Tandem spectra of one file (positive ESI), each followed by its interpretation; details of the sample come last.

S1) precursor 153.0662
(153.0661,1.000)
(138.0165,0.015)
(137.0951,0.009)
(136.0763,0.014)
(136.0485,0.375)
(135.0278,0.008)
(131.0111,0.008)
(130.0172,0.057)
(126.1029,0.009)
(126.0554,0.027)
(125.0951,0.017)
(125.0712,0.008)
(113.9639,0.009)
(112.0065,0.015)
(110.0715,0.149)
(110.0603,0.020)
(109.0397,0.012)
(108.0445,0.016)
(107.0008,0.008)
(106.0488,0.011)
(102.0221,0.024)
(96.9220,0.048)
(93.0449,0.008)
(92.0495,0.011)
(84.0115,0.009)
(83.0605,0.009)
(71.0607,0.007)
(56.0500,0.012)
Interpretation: Ion C7H9N2O2+, likely [M+H]+ of C7H8N2O2; structure open. It comes off at 16 s.

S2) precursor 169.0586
(169.0588,0.083) C5H10N2NaO3+ precursor
(153.0356,0.020)
(152.0513,0.061)
(152.0322,0.390) C5H7NNaO3+ (NH3 lost)
(151.0482,0.891) C5H8N2NaO2+ (H2O lost)
(147.0254,0.022)
(146.0303,0.023)
(141.0552,0.017)
(141.0412,0.027)
(140.1312,0.021)
(128.0196,0.040)
(126.1030,0.031)
(126.0303,0.015)
(125.1077,0.049)
(125.0714,0.022)
(124.1125,0.046)
(124.0874,1.000)
(124.0372,0.033)
(123.0807,0.015)
(110.0715,0.016)
(109.0763,0.179)
(109.0652,0.040)
(100.1123,0.028)
(97.0763,0.022)
(96.0683,0.023)
(84.9600,0.017)
(83.0605,0.027)
(81.0702,0.022)
Interpretation: The ion is C5H10N2NaO3+. Class: Carboxylic acids and derivatives. Confidence 1.00. It comes off at 17 s.

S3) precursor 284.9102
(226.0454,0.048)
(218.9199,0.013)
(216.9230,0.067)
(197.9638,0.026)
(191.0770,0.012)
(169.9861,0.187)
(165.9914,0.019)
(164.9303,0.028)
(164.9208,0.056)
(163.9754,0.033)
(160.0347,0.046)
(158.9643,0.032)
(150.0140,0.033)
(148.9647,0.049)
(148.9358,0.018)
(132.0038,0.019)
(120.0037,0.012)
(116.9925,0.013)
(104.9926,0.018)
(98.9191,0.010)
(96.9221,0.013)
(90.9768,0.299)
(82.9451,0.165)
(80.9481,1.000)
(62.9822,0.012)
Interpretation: Likely inorganic or metal-containing ion. Confidence 0.80. It comes off at 18 s.

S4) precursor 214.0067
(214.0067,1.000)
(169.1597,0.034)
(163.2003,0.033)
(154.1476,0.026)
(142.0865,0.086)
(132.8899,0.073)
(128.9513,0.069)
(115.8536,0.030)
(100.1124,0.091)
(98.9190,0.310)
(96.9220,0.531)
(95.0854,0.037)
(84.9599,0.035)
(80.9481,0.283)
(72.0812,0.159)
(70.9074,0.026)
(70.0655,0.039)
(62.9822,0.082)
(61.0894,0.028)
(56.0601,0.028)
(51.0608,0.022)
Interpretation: Likely inorganic or metal-containing ion. Confidence 0.80. It comes off at 18 s.

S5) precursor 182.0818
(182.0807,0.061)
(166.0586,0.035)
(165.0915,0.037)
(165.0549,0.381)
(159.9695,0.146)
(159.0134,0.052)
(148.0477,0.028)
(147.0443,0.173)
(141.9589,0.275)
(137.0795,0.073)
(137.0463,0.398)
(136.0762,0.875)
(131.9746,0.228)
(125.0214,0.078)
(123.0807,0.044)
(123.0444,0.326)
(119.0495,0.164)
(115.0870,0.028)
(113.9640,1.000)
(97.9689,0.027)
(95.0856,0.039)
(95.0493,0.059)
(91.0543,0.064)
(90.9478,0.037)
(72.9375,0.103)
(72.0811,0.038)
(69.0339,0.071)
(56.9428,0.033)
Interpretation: The ion is C9H12NO3+. It comes off at 19 s.

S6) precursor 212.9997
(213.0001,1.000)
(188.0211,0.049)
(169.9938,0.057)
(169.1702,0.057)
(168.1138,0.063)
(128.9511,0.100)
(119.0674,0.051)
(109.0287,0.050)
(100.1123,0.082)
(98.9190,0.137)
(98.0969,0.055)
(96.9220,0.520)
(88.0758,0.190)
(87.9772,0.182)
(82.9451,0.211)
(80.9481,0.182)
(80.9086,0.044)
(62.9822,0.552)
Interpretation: Likely inorganic or metal-containing ion. A better scan would help confirm this. Confidence 0.78. It comes off at 19 s.

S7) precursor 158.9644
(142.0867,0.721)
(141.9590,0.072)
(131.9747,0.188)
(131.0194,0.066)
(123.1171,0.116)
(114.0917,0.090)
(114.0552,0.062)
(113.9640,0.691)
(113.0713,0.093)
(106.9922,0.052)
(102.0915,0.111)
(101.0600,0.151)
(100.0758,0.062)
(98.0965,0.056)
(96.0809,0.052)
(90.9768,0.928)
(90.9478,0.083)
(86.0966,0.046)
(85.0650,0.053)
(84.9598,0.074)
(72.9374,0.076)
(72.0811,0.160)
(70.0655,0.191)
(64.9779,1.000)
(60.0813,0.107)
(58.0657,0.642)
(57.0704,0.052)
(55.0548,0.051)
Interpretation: Likely inorganic or metal-containing ion. A better scan would help confirm this. Confidence 0.78. It comes off at 19 s.

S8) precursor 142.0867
(142.0867,1.000) C7H12NO2+ precursor
(131.9746,0.025)
(125.0713,0.018)
(124.9380,0.009)
(114.1155,0.093)
(114.0553,0.010)
(113.9640,0.134)
(102.9705,0.014)
(100.1122,0.089)
(98.0966,0.025) C6H12N+ (CO2 lost)
(98.0603,0.006)
(97.0843,0.031)
(97.0760,0.009)
(97.0650,0.007)
(96.0809,0.443) C6H10N+ (CH2O2 lost)
(90.9478,0.018)
(85.0762,0.009)
(84.9599,0.115)
(84.0811,0.009)
(84.0446,0.007)
(83.0606,0.009)
(82.9451,0.052)
(72.9375,0.043)
(72.0811,0.031) C4H10N+ (C3H2O2 lost)
(70.0655,0.014)
(69.0532,0.006)
(68.0499,0.132) C4H6N+ (C3H6O2 lost)
(56.9428,0.022)
Interpretation: Ion C7H12NO2+, likely [M+H]+ of C7H11NO2; structure open. Class: Carboxylic acids and derivatives. Confidence 0.80. It comes off at 20 s.

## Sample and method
Sample origin: Homo sapiens
Instrument: Q Exactive
Study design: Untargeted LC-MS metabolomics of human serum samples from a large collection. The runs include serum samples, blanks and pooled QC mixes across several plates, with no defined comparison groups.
Sample metadata: material: serum
Dataset: U19 T1000 Serum Untargeted Metabolomics
Repository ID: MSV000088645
